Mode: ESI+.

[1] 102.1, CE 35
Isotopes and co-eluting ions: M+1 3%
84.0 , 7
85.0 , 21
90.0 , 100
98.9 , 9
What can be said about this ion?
Ion formula probably C5H12NO+. This scan alone may not settle the call. It comes off at 39.5 min.

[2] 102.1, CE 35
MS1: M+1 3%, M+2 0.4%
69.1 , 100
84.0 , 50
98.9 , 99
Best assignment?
Ion formula probably C5H12NO+. It comes off at 39.5 min.

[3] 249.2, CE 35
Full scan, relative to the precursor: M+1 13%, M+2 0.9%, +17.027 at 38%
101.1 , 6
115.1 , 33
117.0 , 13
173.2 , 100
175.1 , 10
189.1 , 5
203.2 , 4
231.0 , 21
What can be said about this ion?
Reads as inorganic or metal-containing ion. This scan alone may not settle the call. It comes off at 39.5 min.

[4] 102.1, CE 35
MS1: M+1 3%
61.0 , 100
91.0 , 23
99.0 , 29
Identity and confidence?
Ion formula probably C5H12NO+. This scan alone may not settle the call. It comes off at 39.6 min.

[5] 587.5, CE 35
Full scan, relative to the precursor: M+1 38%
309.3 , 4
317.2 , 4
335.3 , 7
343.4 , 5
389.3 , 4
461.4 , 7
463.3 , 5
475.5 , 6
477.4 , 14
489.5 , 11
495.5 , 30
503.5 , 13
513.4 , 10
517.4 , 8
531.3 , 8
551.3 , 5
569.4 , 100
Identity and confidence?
Ion formula probably C37H63O5+. This scan alone may not settle the call. It comes off at 39.6 min.

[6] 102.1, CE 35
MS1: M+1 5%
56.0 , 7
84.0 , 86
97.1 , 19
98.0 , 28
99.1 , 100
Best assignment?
Ion formula probably C5H12NO+. It comes off at 39.7 min.

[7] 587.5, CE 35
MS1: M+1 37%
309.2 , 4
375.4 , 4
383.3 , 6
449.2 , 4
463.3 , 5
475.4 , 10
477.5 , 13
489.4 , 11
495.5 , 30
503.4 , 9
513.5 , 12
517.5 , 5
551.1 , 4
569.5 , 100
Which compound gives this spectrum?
Ion formula probably C37H63O5+. This scan alone may not settle the call. It comes off at 39.7 min.

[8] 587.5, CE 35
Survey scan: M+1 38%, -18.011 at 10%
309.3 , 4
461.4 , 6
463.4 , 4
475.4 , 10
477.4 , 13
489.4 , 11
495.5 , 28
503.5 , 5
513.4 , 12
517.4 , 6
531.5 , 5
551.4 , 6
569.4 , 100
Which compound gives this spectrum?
Ion formula probably C37H63O5+. This scan alone may not settle the call. It comes off at 39.7 min.

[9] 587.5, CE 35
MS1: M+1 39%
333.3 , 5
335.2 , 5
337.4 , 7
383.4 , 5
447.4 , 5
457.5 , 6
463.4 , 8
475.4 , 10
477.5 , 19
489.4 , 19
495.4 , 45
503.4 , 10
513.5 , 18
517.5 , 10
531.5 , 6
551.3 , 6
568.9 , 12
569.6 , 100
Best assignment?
Ion formula probably C37H63O5+. This scan alone may not settle the call. It comes off at 39.8 min.

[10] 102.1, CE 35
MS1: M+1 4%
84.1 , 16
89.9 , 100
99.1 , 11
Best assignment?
Ion formula probably C5H12NO+. This scan alone may not settle the call. It comes off at 39.8 min.

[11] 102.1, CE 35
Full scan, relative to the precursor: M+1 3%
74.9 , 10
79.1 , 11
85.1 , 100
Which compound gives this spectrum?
Ion formula probably C5H12NO+. This scan alone may not settle the call. It comes off at 39.9 min.

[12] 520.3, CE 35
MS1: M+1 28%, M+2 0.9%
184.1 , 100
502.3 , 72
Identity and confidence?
Tentatively the lipid LPC 18:2 (C26H50NO7P, [M+H]+). This scan alone may not settle the call. It comes off at 40.3 min.

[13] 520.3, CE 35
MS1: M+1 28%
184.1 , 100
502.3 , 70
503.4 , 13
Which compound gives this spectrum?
Tentatively the lipid LPC 18:2 (C26H50NO7P, [M+H]+). This scan alone may not settle the call. It comes off at 40.4 min.

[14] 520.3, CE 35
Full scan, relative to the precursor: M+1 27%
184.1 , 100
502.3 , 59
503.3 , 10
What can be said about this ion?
Tentatively the lipid LPC 18:2 (C26H50NO7P, [M+H]+). This scan alone may not settle the call. It comes off at 40.4 min.

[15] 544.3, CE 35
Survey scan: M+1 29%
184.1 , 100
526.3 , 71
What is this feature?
Ion formula probably C28H51NO7P+. This scan alone may not settle the call. It comes off at 40.4 min.

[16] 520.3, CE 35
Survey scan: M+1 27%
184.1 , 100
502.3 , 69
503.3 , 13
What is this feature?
Ion formula probably C26H51NO7P+. This scan alone may not settle the call. It comes off at 40.4 min.

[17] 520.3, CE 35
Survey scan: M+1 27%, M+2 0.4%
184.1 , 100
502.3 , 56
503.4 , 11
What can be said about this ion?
Tentatively the lipid LPC 18:2 (C26H50NO7P, [M+H]+). This scan alone may not settle the call. It comes off at 40.5 min.

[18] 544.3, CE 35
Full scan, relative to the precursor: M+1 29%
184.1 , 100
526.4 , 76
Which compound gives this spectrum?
Ion formula probably C28H51NO7P+. This scan alone may not settle the call. It comes off at 40.5 min.

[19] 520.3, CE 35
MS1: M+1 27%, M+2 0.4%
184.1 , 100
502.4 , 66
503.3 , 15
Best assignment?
Tentatively the lipid LPC 18:2 (C26H50NO7P, [M+H]+). This scan alone may not settle the call. It comes off at 40.5 min.

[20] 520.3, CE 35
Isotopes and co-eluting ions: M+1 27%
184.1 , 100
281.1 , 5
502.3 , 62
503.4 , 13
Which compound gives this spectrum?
Tentatively the lipid LPC 18:2 (C26H50NO7P, [M+H]+). It comes off at 40.5 min.

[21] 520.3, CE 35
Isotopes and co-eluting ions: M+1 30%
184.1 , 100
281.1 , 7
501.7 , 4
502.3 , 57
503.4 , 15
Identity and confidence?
Tentatively the lipid LPC 18:2 (C26H50NO7P, [M+H]+). This scan alone may not settle the call. It comes off at 40.5 min.

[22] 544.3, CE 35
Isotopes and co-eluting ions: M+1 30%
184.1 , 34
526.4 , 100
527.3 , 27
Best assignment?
Ion formula probably C28H51NO7P+. This scan alone may not settle the call. It comes off at 41.0 min.

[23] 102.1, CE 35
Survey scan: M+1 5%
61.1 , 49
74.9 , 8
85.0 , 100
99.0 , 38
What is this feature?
Composition C5H12NO+; not identified further. This scan alone may not settle the call. It comes off at 41.0 min.

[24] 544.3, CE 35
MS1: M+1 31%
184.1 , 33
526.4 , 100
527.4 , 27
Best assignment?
Ion formula probably C28H51NO7P+. This scan alone may not settle the call. It comes off at 41.0 min.

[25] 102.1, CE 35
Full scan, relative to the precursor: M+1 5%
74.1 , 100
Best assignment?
Ion formula probably C5H12NO+. It comes off at 41.0 min.

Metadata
Listed for the study as a whole: Physcomitrium patens, blank sample
MS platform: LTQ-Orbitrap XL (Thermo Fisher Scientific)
This injection: organism: Physcomitrium patens; tissue: gametophore; treatment: control
Dataset: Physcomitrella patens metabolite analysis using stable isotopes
